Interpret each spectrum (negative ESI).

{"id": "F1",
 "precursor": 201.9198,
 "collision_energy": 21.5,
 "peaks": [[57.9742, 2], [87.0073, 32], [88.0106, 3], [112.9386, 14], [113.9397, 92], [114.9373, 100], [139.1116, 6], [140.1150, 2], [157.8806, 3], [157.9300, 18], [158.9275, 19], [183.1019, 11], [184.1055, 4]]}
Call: Likely inorganic or metal-containing ion. Estimated probability 0.80. It comes off at 59 s.

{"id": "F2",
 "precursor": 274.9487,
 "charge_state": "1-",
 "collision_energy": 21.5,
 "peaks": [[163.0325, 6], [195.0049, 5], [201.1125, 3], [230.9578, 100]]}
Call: Losses from the precursor: CO2 to 230.9578. Tentative formulas, best first: C10H9BrClO2- (54% of fragment height). It comes off at 62 s.

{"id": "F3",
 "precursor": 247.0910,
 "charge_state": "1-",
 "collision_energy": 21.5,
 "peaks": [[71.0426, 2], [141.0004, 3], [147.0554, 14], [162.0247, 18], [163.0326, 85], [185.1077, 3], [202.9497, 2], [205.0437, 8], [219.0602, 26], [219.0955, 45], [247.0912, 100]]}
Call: Losses from the precursor: CO to 219.0955, C2H4 to 219.0602. It comes off at 65 s.

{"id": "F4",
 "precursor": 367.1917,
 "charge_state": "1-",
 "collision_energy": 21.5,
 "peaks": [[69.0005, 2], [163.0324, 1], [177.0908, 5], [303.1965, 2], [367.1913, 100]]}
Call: Tentative composition C23H27O4-. It comes off at 72 s.

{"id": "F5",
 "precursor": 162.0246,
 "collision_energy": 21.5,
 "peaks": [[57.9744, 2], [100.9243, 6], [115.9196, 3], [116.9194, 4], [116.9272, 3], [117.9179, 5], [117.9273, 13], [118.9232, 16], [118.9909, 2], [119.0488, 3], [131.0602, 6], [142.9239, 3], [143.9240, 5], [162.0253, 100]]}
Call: Likely inorganic or metal-containing ion. Estimated probability 0.80. It comes off at 76 s.

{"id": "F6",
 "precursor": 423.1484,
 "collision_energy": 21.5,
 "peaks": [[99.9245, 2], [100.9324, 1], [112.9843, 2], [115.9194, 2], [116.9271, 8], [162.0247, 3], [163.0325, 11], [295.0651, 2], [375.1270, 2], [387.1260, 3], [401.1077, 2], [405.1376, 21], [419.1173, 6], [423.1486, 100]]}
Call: Losses from the precursor: H2O to 405.1376, 2 H2O to 387.1260. It comes off at 95 s.

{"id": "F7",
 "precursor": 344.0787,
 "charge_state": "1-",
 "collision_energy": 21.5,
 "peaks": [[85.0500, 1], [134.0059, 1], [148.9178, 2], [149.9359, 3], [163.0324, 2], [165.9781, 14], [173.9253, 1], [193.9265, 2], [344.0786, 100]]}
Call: Tentative formulas, best first: C17H14NO7- (30% of fragment height). It comes off at 115 s.

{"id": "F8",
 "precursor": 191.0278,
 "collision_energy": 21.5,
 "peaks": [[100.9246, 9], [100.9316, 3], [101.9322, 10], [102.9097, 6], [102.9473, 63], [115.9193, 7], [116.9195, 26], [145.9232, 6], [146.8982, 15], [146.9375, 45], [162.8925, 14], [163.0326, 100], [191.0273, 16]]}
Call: Likely inorganic or metal-containing ion. Estimated probability 0.80. The spectrum may be mixed. It comes off at 121 s.

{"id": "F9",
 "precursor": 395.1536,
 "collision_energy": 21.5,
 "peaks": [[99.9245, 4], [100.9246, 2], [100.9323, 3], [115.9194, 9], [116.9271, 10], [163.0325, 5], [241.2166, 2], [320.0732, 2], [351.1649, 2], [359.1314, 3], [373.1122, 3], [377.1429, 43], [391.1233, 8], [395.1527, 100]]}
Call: Losses from the precursor: H2O to 377.1429. Tentative formulas, best first: C20H27O6S- (26% of fragment height). It comes off at 129 s.

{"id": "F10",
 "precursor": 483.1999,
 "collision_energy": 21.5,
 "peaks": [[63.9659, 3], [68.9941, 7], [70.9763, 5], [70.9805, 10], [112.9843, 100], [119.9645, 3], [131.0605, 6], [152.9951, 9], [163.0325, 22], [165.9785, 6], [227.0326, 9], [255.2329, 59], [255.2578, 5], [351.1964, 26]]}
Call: Tentative composition C25H30F3O6-. Another ion of the same compound would help confirm this. It comes off at 155 s.

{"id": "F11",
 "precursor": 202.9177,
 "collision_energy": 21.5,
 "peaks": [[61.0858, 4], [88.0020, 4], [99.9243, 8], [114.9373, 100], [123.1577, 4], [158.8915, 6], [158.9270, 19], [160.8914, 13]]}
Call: Likely inorganic or metal-containing ion. Estimated probability 0.80. It comes off at 161 s.

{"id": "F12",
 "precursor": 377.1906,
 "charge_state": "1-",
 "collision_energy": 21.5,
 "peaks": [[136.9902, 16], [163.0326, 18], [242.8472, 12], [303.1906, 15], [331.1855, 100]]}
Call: Losses from the precursor: CH2O2 to 331.1855, C2H2O3 to 303.1906. Tentative formulas, best first: C20H29N2O3S- (54% of fragment height). Assuming C20H29N2O3S-: assigned ions: 331.1855 C19H27N2OS-, 303.1906 C18H27N2S-, 163.0326 C8H7N2S-. It comes off at 167 s.

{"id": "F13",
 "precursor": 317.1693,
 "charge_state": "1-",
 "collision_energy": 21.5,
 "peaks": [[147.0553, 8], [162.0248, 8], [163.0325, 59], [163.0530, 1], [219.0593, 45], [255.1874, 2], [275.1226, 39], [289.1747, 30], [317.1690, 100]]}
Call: Losses from the precursor: CO to 289.1747, C3H6 to 275.1226. It comes off at 169 s.

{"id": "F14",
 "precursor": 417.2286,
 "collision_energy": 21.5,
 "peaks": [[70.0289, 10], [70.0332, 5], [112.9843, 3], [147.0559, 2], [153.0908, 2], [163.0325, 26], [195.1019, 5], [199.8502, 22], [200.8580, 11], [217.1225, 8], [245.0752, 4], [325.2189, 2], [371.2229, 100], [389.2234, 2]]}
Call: Tentative composition C24H33O6-. Another ion of the same compound would help confirm this. Estimated probability 0.83. It comes off at 172 s.
Peaks:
- 195.1019: C11H15O3-
- 217.1225: C14H17O2-
- 371.2229: C23H31O4- loss of CH2O2

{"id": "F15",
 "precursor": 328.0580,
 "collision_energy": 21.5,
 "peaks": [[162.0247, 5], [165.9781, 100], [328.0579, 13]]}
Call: Likely inorganic or metal-containing ion. Estimated probability 0.65. The spectrum may be mixed. It comes off at 185 s.

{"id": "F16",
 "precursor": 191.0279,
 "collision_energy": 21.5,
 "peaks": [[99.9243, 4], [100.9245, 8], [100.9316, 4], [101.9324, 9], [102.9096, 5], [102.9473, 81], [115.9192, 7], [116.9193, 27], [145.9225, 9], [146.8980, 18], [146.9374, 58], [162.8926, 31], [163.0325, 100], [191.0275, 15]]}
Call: Likely inorganic or metal-containing ion. Estimated probability 0.80. The spectrum may be mixed. It comes off at 200 s.

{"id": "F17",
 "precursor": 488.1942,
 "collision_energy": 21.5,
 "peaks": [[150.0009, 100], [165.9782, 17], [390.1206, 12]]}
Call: No confident match or formula. The spectrum may be mixed. It comes off at 208 s.

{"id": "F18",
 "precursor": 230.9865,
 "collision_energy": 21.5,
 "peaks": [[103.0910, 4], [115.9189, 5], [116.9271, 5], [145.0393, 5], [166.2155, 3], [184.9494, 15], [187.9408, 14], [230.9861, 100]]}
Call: Likely inorganic or metal-containing ion. Estimated probability 0.65. It comes off at 214 s.

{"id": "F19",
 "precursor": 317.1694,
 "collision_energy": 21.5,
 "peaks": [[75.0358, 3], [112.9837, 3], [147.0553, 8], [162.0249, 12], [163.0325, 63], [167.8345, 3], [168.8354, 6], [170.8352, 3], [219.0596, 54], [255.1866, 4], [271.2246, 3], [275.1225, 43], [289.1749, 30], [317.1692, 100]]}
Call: Losses from the precursor: CO to 289.1749, C3H6 to 275.1225. It comes off at 216 s.

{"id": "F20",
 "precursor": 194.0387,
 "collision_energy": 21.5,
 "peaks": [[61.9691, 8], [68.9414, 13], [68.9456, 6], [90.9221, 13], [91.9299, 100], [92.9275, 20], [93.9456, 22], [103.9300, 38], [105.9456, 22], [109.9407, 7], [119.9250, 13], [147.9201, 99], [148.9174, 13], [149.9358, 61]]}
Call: Likely inorganic or metal-containing ion. Estimated probability 0.65. The spectrum may be mixed. It comes off at 220 s.

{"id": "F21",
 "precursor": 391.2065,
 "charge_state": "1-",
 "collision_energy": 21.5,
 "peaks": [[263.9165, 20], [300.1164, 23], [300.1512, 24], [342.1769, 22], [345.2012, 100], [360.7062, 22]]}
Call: Losses from the precursor: CH2O2 to 345.2012. Tentative formulas, best first: C21H31N2O3S- (58% of fragment height). It comes off at 231 s.

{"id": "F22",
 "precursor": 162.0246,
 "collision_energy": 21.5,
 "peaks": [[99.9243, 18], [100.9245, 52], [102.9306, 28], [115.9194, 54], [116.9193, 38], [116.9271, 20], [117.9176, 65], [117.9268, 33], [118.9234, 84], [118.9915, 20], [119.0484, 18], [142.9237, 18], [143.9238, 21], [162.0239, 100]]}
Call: Likely inorganic or metal-containing ion. Estimated probability 0.80. It comes off at 276 s.

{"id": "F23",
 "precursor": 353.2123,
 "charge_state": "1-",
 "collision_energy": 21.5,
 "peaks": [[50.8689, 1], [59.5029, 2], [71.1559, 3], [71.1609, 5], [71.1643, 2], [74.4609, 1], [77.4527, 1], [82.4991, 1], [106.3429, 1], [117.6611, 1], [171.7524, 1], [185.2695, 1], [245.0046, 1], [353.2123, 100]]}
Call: Composition C23H29O3-; not identified further. A better scan would help confirm this. It comes off at 277 s.

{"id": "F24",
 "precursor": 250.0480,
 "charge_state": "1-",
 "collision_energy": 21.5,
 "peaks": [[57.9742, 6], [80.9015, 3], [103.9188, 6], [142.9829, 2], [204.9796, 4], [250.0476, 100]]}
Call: Likely inorganic or metal-containing ion. Estimated probability 0.65. The spectrum may be mixed. It comes off at 282 s.

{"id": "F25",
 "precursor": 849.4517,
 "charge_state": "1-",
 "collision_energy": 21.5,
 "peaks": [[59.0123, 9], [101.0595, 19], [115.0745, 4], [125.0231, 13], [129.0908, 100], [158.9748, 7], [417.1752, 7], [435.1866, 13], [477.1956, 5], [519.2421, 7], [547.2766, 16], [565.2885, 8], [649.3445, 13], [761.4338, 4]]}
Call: Tentative composition C41H69O18-. It comes off at 289 s.

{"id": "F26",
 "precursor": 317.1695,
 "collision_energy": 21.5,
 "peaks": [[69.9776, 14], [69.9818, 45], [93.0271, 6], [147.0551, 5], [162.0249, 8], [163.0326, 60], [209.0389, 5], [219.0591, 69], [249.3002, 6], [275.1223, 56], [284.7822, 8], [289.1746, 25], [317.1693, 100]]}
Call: Losses from the precursor: CO to 289.1746, C3H6 to 275.1223. It comes off at 295 s.

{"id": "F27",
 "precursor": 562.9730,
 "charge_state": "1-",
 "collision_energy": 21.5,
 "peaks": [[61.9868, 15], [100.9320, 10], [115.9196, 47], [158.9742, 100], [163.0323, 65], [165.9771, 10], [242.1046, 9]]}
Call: Likely inorganic or metal-containing ion. Estimated probability 0.80. It comes off at 296 s.

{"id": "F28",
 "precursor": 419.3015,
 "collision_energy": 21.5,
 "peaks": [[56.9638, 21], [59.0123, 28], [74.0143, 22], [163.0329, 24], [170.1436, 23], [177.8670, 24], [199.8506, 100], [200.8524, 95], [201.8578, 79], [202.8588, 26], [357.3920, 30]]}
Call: Tentative composition C22H43O7-. A better scan would help confirm this. Much of the strong signal is not assigned to this ion. It comes off at 314 s.

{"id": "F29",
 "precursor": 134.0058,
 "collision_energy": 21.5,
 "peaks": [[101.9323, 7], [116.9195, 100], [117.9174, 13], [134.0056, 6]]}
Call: Likely inorganic or metal-containing ion. Estimated probability 0.80. The spectrum may be mixed. It comes off at 318 s.

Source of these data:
Organism or sample type: Solanum lycopersicum
MS platform: Thermo Q Exactive Plus Orbitrap
Preparation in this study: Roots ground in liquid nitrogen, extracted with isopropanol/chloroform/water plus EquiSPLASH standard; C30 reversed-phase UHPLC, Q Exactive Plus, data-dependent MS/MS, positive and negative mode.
Treatment: control (no waterlogging)
Extract: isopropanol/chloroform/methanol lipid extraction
Method: C30 reversed phase, negative mode
Strain: Moneymaker
Material: roots
Project: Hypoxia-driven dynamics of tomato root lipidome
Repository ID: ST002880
